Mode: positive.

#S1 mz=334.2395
334.2375;100 <C20H32NO3+ precursor>
272.2028;16 <C18H26NO+>
190.1212;12 <C12H16NO+>
123.0813;7 <C8H11O+>
205.1465;4
Assignment: Best ion formula, uncertain: C20H32NO3+. RT 257 s.

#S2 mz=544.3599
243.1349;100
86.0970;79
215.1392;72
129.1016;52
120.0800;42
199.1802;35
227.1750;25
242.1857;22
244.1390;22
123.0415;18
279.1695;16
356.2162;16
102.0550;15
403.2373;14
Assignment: Ranked ion formulas (unconfirmed): C27H50N3O8+ (score 0.13, explains 92%). By mass alone: 102.0550 C4H8NO2+, 86.0970 C5H12N+. Commonly read as 86.0970 (leucine or isoleucine immonium), though other structures fit. RT 293 s.

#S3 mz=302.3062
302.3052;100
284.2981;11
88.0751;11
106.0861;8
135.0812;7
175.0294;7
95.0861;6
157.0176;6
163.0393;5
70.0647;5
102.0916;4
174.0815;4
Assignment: The ion is C18H40NO2+. RT 352 s.

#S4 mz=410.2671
238.2524;100 <C16H32N+>
256.2632;40 <C16H34NO+>
123.0804;12 <C8H11O+>
392.2620;9
410.2635;8 <C19H41NO6P+ precursor>
239.2555;7
237.1059;7
257.2691;6
155.0081;6
169.0824;6
67.0574;5
109.0991;5
238.2145;5
135.1194;5
Assignment: C19H41NO6P+; most likely C19H40NO6P as [M+H]+. No structure assigned. RT 359 s.

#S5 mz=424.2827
252.2675;100 <C17H34N+>
270.2778;25 <C17H36NO+>
253.2693;20
221.1117;14
123.0418;13
109.1009;13 <C8H13+>
223.0937;13
123.0811;10 <C8H11O+>
155.0118;9
406.2754;8
255.1214;7
295.1524;6
237.1100;6
263.1246;6
Assignment: Best ion formula, uncertain: C20H43NO6P+. A better scan would help confirm this. RT 373 s.

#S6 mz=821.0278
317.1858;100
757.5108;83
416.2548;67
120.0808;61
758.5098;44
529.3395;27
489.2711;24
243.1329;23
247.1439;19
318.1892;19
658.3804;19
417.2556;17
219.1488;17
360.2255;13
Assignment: By mass alone: 120.0808 C8H10N+. Commonly read as 120.0808 (phenylalanine immonium), though other structures fit. RT 393 s.

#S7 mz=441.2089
123.0421;100
237.1134;69
251.1286;40 <C14H19O4+>
137.0567;36
109.1028;35
123.0807;35 <C8H11O+>
179.0672;35
181.0815;31
197.0777;31
97.0640;27 <C6H9O+>
197.1141;26 <C9H18NaO3+>
177.0907;25
209.0769;25
193.0806;23
Assignment: C20H34NaO9+; most likely C20H34O9 as [M+Na]+. No structure assigned. RT 454 s.

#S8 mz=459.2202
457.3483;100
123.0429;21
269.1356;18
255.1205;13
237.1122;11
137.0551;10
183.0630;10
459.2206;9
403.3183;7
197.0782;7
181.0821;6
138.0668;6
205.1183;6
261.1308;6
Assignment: Probably not a sample metabolite as such: magnesium adduct ion, MgC16H38N3O8Cl+. A better scan would help confirm this. RT 470 s.

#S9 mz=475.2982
251.0466;100 <C12H12O4P+>
363.1721;93 <C20H28O4P+>
307.1098;92 <C16H20O4P+>
308.1108;15
364.1777;12
123.0421;12
252.0494;10
197.0773;10
181.0818;8
419.2358;7 <C24H36O4P+>
137.0973;7 <C9H13O+>
179.0705;6
137.0605;6
475.3049;6
Assignment: C28H44O4P+; most likely C28H43O4P as [M+H]+. No structure assigned. RT 477 s.
Ranked candidates for C28H43O4P [M+H]+: bis(2,4-ditert-butylphenyl) hydrogen phosphate, CC(C)(C)c1ccc(OP(=O)(O)Oc2ccc(C(C)(C)C)cc2C(C)(C)C)c(C(C)(C)C)c1, p=0.30; bis(2,6-ditert-butylphenyl) hydrogen phosphate, CC(C)(C)c1cccc(C(C)(C)C)c1OP(=O)(O)Oc1c(C(C)(C)C)cccc1C(C)(C)C, p=0.07; CC(C)(C)CC(C)(C)c1ccc(OP(=O)(O)Oc2ccc(C(C)(C)CC(C)(C)C)cc2)cc1, p=0.04; bis(3,5-ditert-butylphenyl) hydrogen phosphate, CC(C)(C)c1cc(OP(=O)(O)Oc2cc(C(C)(C)C)cc(C(C)(C)C)c2)cc(C(C)(C)C)c1, p=0.03; something else, p=0.56

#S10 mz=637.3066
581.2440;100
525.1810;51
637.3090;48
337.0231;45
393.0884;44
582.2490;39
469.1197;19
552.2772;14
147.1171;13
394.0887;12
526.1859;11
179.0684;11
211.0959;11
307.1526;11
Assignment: Precursor loses C4H8 to 581.2440. By mass alone: 147.1171 C11H15+. RT 489 s.

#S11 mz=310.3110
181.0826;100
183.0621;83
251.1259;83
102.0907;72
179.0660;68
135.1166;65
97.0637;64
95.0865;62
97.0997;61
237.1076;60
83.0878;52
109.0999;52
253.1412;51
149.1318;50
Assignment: Best ion formula, uncertain: C20H40NO+. A better scan would help confirm this. RT 550 s.

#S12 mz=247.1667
124.0877;100 <C6H10N3+>
148.0854;28
107.0607;10 <C6H7N2+>
83.0626;6
165.1113;6
149.0938;6
189.0910;5
206.1371;5
Assignment: Best ion formula, uncertain: C12H19N6+. RT 552 s.

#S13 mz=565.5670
282.2791;100 <C18H36NO+>
310.3107;84 <C20H40NO+>
299.3050;17 <C18H39N2O+>
311.3153;17
283.2810;16
281.2949;16 <C18H37N2+>
309.3265;13 <C20H41N2+>
327.3373;12 <C20H43N2O+>
209.0789;12
123.0418;10
137.0572;10
328.3433;9
123.0804;7 <C8H11O+>
265.1042;7
Assignment: Likely N-[2-(hexadecanoylamino)ethyl]octadecanamide, CCCCCCCCCCCCCCCCCC(=O)NCCNC(=O)CCCCCCCCCCCCCCC or a close isomer (C36H72N2O2, [M+H]+). RT 554 s.
Ranked candidates for C36H72N2O2 [M+H]+: N-[2-(hexadecanoylamino)ethyl]octadecanamide, CCCCCCCCCCCCCCCCCC(=O)NCCNC(=O)CCCCCCCCCCCCCCC, p=0.74; something else, p=0.26

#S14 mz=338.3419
97.1014;100 <C7H13+>
135.1162;95 <C10H15+>
83.0856;89 <C6H11+>
121.1011;80 <C9H13+>
149.1324;79 <C11H17+>
95.0857;73 <C7H11+>
114.0914;65 <C6H12NO+>
69.0701;55 <C5H9+>
338.3418;54 <C22H44NO+ precursor>
107.0855;52 <C8H11+>
139.1119;49 <C9H15O+>
100.0760;49 <C5H10NO+>
303.3032;47 <C22H39+>
109.1014;46 <C8H13+>
Assignment: C22H44NO+; most likely C22H43NO as [M+H]+. No structure assigned. RT 579 s.

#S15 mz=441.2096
123.0406;100
237.1096;56
181.0819;50
255.1201;44
209.0787;40
251.1260;39
193.0841;36
197.0766;33
267.1197;31
137.0571;29
179.0696;28
253.1421;26
311.1466;26
179.1057;25 <C11H15O2+>
Assignment: C20H34NaO9+; most likely C20H34O9 as [M+Na]+. No structure assigned. A better scan would help confirm this. RT 580 s.

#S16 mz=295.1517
179.0669;100
237.1101;93
123.0410;24
295.1499;23
195.1013;17
123.0793;17 <C8H11O+>
235.0979;16
293.1693;11
238.1128;11
137.0970;10 <C9H13O+>
121.0969;9
207.0990;9 <C10H16NaO3+>
180.0736;9
183.0637;9
Assignment: Best ion formula, uncertain: C14H24NaO5+. RT 584 s.
Ranked candidates for C14H24O5 [M+Na]+: 1,2-bis[(4S)-2,2-dimethyl-1,3-dioxolan-4-yl]but-3-en-2-ol, C=CC(O)(CC1COC(C)(C)O1)C1COC(C)(C)O1, p=0.16; something else, p=0.84

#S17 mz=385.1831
255.1200;100
123.0415;63
183.0623;49
181.0832;37
179.0687;31
197.0781;28
121.0606;27
237.1087;21
179.1040;18 <C9H16NaO2+>
137.0579;17
295.1500;17
211.0931;14 <C9H16NaO4+>
165.0546;13
209.0761;12
Assignment: Best ion formula, uncertain: C17H30NaO8+. RT 597 s.

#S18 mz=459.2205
123.0416;100
137.0578;60
181.0829;56
183.0621;56
197.0778;51
269.1358;48 <C12H22NaO5+>
255.1210;35
179.0672;31
195.1004;26
121.0605;25
329.1562;23 <C14H26NaO7+>
165.0534;22
237.1106;22
267.1209;21
Assignment: Best ion formula, uncertain: C20H36NaO10+. Another ion of the same compound would help confirm this. RT 597 s.

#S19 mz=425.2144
237.1103;100
123.0420;69
179.0675;37
193.0815;35
295.1523;31
223.0961;30
235.1292;30
251.1270;28
181.0829;28
293.1346;26 <C14H22NaO5+>
179.1043;25 <C9H16NaO2+>
209.0781;23
425.2173;22 <C20H34NaO8+ precursor>
195.0992;20
Assignment: C20H34NaO8+; most likely C20H34O8 as [M+Na]+. No structure assigned. RT 600 s.

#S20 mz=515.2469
123.0412;100
237.1102;55
181.0841;55
197.0779;52
255.1192;51
195.1005;44
209.0795;37
179.0673;35
325.1638;35
137.0580;34
251.1259;27
165.0530;26
193.0832;23
211.0917;22 <C6H15N2O6+>
Assignment: Best ion formula, uncertain: C21H35N6O9+. This spectrum alone may not be enough to confirm it. RT 603 s.

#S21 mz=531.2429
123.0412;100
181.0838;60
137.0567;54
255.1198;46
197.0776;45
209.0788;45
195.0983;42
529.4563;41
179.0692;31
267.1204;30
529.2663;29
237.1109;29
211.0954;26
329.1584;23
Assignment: Unknown. RT 605 s.

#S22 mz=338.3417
97.1016;100 <C7H13+>
135.1165;96 <C10H15+>
83.0858;95 <C6H11+>
121.1003;71 <C9H13+>
114.0912;62 <C6H12NO+>
107.0857;61 <C8H11+>
149.1321;59 <C11H17+>
111.0802;51 <C7H11O+>
338.3425;51 <C22H44NO+ precursor>
95.0857;49 <C7H11+>
109.1008;47 <C8H13+>
100.0751;45 <C5H10NO+>
125.0958;44 <C8H13O+>
139.1105;42 <C9H15O+>
Assignment: C22H44NO+; most likely C22H43NO as [M+H]+. No structure assigned. RT 609 s.

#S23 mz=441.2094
123.0412;100
237.1101;89
209.0786;51
193.0823;44
181.0830;41
311.1466;40
197.0781;35
177.0891;33
223.0926;31
255.1180;31
179.0693;31
165.0515;28
251.1251;27 <C12H20NaO4+>
183.0613;27
Assignment: C20H34NaO9+; most likely C20H34O9 as [M+Na]+. No structure assigned. A better scan would help confirm this. RT 609 s.

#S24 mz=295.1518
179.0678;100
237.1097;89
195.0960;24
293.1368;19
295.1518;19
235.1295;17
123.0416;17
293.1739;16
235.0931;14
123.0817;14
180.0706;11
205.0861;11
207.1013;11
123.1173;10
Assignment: By mass alone: 123.1173 C9H15+, 123.0817 C8H11O+. RT 613 s.

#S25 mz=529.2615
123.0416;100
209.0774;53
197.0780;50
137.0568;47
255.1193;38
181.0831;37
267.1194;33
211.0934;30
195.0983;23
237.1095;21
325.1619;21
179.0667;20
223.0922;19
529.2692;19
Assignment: Ranked ion formulas (unconfirmed): C24H42NaO11+ (score 0.08, explains 92%). RT 621 s.

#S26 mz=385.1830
255.1198;100
123.0415;66
183.0629;57
121.0618;51
181.0831;43
137.0567;25
237.1096;22
179.0679;22
197.0782;18
123.0794;16 <C8H11O+>
179.1042;16 <C9H16NaO2+>
125.0204;15 <C4H6NaO3+>
165.0530;15
295.1521;14
Assignment: Best ion formula, uncertain: C17H30NaO8+. RT 627 s.

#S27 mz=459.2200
123.0420;100
137.0569;55
183.0622;55
255.1210;51
181.0839;49
269.1369;37
197.0774;33
193.0828;24
179.0678;23
138.0652;22
195.0993;20
251.1246;18 <C12H20NaO4+>
165.0513;17
457.2300;17
Assignment: Best ion formula, uncertain: C20H36NaO10+. Another ion of the same compound would help confirm this. RT 627 s.

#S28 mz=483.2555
123.0409;100
237.1103;83
209.0786;62
181.0822;49
295.1499;46
137.0557;43
483.2570;40
195.0988;39
351.1792;36 <C17H28NaO6+>
235.1295;36
179.0692;36
121.0619;35
193.0824;34
223.0928;32
Assignment: Best ion formula, uncertain: C23H40NaO9+. A better scan would help confirm this. RT 627 s.

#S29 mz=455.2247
123.0410;100
209.0772;75
137.0576;52
223.0938;44
267.1213;40
197.0801;40
181.0838;32
255.1188;31
325.1613;30 <C15H26NaO6+>
193.0856;30
121.0629;29
237.1101;28
295.1541;25
179.0671;24
Assignment: C21H36NaO9+; most likely C21H36O9 as [M+Na]+. No structure assigned. A better scan would help confirm this. RT 629 s.

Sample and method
Organism or sample type: Ceratotherium simum simum
Acquired on: maXis
Preparation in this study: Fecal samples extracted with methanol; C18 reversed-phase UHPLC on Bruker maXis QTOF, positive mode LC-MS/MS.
Extract: methanol
Material: feces
Method: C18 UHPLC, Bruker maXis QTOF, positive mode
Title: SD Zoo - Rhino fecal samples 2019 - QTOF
